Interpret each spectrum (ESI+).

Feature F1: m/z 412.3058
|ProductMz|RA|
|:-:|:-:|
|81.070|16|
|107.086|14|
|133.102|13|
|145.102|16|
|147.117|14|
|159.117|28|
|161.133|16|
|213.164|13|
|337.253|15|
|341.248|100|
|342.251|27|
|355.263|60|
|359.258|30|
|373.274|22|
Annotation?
[M+NH4]+ of C23H38O5; a weak lead is Norcholic acid, CC(CC(=O)O)C1CCC2C3C(O)CC4CC(O)CCC4(C)C3CC(O)C12C or something close to it. tR 233 s.
Ranked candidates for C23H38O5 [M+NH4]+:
0.18 Noravicholic acid, CC(CC(=O)O)C1C(O)CC2C3C(O)CC4CC(O)CCC4(C)C3CCC21C
0.08 Norcholic acid, CC(CC(=O)O)C1CCC2C3C(O)CC4CC(O)CCC4(C)C3CC(O)C12C
0.06 CC(CCC(=O)O)C1CCC2C1C(O)CC1C2C(O)CC2CC(O)CCC21C
0.68 not listed
Peaks:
81.070 C6H9+
107.086 C8H11+
133.102 C10H13+
145.102 C11H13+
147.117 C11H15+
159.117 C12H15+
161.133 C12H17+
213.164 C16H21+
341.248 C23H33O2+
359.258 C23H35O3+

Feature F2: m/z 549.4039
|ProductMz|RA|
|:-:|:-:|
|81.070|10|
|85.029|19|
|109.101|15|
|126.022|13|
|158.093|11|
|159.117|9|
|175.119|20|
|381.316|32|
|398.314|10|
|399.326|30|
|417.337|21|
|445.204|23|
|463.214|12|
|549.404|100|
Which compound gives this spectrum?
By mass alone: 159.117 C12H15+, 158.093 C6H12N3O2+, 109.101 C8H13+, 85.029 C4H5O2+, 81.070 C6H9+. tR 233 s.

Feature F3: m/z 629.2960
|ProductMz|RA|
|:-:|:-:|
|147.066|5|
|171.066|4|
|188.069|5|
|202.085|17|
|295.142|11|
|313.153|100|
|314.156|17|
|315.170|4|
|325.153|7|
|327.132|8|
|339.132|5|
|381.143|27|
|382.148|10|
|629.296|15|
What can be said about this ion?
Likely formula C33H42N4O7 ([M+Na]+, ion C33H42N4NaO7+). Class: Tetrapyrroles and derivatives. tR 228 s.
Peaks:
171.066 C8H11O4+
188.069 C9H11NNaO2+
202.085 C10H13NNaO2+
295.142 C16H20N2NaO2+
313.153 C16H22N2NaO3+
629.296 precursor

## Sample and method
Sample origin: Mus musculus
Mass spectrometer: Q-Exactive
Preparation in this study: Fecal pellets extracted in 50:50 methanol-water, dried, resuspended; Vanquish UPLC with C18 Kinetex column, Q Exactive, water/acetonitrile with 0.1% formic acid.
Sample: material: feces
Dataset: assorted dataset
Accession: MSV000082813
